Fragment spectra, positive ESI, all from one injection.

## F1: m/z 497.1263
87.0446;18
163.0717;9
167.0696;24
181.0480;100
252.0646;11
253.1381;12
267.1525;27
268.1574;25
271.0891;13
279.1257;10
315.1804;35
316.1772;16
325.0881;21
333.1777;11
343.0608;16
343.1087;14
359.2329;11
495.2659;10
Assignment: Tentative composition C22H25O13+. A better scan would help confirm this. Some main peaks are unassigned, so the spectrum may be mixed. Elutes at 2.9 min.

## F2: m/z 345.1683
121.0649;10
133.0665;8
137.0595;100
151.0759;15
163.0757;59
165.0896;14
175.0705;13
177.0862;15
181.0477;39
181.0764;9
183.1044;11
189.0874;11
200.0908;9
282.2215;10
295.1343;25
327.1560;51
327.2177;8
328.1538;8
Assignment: Ion C20H25O5+, likely [M+H]+ of C20H24O5; structure open. (p = 0.71). Elutes at 3.0 min.
Annotated peaks: m/z 121.0649 C8H9O+ | m/z 137.0595 C8H9O2+ | m/z 151.0759 C9H11O2+ | m/z 163.0757 C10H11O2+ | m/z 165.0896 C10H13O2+ | m/z 181.0477 C9H9O4+ | m/z 295.1343 C19H19O3+ | m/z 327.1560 C20H23O4+
Chance of each structure: Secoisolariciresinol, COc1cc(CC(CO)C(CO)Cc2ccc(O)c(OC)c2)ccc1O as [M+H-H2O]+ 8% | 3,4-Divanillyltetrahydrofuran, COc1cc(CC2COCC2Cc2ccc(O)c(OC)c2)ccc1O as [M+H]+ 6% | not listed 86%

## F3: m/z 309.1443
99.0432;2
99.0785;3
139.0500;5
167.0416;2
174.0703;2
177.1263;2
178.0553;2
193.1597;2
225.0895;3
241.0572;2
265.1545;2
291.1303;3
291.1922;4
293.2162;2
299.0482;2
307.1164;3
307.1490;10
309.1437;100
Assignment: Tentative composition C15H21N2O5+. A better scan would help confirm this. Elutes at 3.0 min.

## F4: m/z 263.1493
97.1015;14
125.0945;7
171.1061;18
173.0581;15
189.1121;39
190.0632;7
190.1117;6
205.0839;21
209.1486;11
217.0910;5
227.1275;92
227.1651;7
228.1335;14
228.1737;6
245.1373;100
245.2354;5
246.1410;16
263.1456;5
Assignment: Ion C12H23O6+, likely [M+H]+ of C12H22O6; structure open. Likely class: Hydroxy acids and derivatives. A better scan would help confirm this. (p = 0.90). Elutes at 3.0 min.
Annotated peaks: m/z 97.1015 C7H13+ | m/z 189.1121 C9H17O4+ | m/z 227.1275 C12H19O4+ | m/z 245.1373 C12H21O5+ | m/z 263.1456 C12H23O6+ precursor

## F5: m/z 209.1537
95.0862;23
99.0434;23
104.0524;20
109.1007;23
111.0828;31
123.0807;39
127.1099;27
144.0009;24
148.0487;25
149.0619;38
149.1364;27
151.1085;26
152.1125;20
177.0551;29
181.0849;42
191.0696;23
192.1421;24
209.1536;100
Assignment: Tentative composition C13H21O2+. Elutes at 3.0 min.

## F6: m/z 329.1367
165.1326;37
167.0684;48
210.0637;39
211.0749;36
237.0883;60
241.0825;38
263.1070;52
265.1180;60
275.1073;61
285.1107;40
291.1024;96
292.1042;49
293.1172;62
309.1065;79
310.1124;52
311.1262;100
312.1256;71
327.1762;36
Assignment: Ion C19H21O5+, likely [M+H]+ of C19H20O5; structure open. Some main peaks are unassigned, so the spectrum may be mixed. Elutes at 3.1 min.

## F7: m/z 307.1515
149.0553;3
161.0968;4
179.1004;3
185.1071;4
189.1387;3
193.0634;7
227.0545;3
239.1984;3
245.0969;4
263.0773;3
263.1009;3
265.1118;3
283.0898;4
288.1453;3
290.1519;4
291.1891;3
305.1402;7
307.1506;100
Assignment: Tentative composition C15H24NaO5+. A better scan would help confirm this. Elutes at 3.1 min.

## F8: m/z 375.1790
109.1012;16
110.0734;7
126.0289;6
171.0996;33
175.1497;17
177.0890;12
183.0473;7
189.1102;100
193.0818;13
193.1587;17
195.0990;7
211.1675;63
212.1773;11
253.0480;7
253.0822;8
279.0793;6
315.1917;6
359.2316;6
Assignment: Tentative composition C21H27O6+. A better scan would help confirm this. Some main peaks are unassigned, so the spectrum may be mixed. Elutes at 3.1 min.

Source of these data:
Species: Homo sapiens
Instrument: maXis
Preparation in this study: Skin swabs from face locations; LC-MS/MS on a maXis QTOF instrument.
Treatment: Colgate facial cleanser
Time: day 1, 24 hours after first use
Material: facial skin swab
Title: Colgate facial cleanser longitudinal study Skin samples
Keywords: Facial cleanser, skin, temporal
